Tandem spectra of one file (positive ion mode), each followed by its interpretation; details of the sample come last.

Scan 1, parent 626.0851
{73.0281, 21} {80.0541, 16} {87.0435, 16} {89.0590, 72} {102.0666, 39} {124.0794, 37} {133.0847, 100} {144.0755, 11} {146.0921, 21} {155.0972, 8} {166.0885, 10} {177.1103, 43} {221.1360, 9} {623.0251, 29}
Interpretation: Low-mass fragments fit 144.0755 C5H10N3O2+, 89.0590 C4H9O2+, 87.0435 C4H7O2+, 73.0281 C3H5O2+. Often a marker: 89.0590 (polyethylene glycol unit); isomers are possible. No formula scored well. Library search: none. RT 5.6 min.

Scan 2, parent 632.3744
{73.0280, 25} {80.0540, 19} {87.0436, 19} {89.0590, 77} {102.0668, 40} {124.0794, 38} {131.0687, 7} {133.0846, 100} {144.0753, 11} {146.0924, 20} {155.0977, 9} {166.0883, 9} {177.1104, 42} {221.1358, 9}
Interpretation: Low-mass fragments fit 144.0753 C5H10N3O2+, 89.0590 C4H9O2+, 87.0436 C4H7O2+, 73.0280 C3H5O2+. Often a marker: 89.0590 (polyethylene glycol unit); isomers are possible. No formula scored well. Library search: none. RT 5.6 min.

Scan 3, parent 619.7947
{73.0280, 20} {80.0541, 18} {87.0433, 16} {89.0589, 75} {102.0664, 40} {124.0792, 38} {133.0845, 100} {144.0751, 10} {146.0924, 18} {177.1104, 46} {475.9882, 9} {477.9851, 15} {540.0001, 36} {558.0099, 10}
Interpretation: Low-mass fragments fit 144.0751 C5H10N3O2+, 89.0589 C4H9O2+, 87.0433 C4H7O2+, 73.0280 C3H5O2+. Often a marker: 89.0589 (polyethylene glycol unit); isomers are possible. No formula scored well. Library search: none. RT 5.6 min.

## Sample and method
Source: Homo sapiens
Instrument: maXis
Study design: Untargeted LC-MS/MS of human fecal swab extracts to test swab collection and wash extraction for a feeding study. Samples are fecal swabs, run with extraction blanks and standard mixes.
Sample: material: feces (swab extract); method: C18 RP-UHPLC, positive ESI, Bruker maXis Impact HD; extract: 90% ethanol, resuspended in 50% methanol
Project: feeding study
Tags: human, fecal, swab wash test
